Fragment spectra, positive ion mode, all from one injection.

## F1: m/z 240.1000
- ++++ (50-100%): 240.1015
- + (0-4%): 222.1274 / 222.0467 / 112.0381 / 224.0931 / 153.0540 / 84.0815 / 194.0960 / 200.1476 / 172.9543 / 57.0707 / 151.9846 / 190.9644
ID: Low-mass fragments fit 84.0815 C5H10N+, 57.0707 C4H9+. RT = 28 s

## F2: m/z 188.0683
- ++++ (50-100%): 102.0549 [C4H8NO2+ loss of C5H3Na]
- ++ (4-15%): 56.0499 [C3H6N+] / 188.0677 [C9H11NNaO2+ precursor] / 58.0655 [C3H8N+] / 86.0601 [C4H8NO+] / 143.0815
- + (0-4%): 131.0493 / 70.0653
ID: Best ion formula, uncertain: C9H11NNaO2+. The call may need more than this one scan. (p = 0.72). RT = 27 s.
Candidates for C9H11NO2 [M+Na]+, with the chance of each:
  Phenylalanine, NC(Cc1ccccc1)C(=O)O: 0.29
  3-amino-3-phenylpropionic acid, NC(CC(=O)O)c1ccccc1: 0.10
  other: 0.61

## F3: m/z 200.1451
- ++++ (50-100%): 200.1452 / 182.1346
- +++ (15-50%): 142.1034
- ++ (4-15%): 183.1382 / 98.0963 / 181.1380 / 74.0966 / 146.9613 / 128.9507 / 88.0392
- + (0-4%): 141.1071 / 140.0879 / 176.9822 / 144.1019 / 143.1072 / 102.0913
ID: Precursor loses H2O to 182.1346. Low-mass fragments fit 98.0963 C6H12N+, 74.0966 C4H12N+. RT = 28 s

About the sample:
Organism: Homo sapiens
MS platform: Q Exactive
Study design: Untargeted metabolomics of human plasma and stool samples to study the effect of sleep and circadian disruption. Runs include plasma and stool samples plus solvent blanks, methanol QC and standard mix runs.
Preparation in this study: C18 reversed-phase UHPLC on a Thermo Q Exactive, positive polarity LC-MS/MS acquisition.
Material: blood plasma
Method: C18 RP-UHPLC, positive mode, Q Exactive
Title: ONR HumanStudy
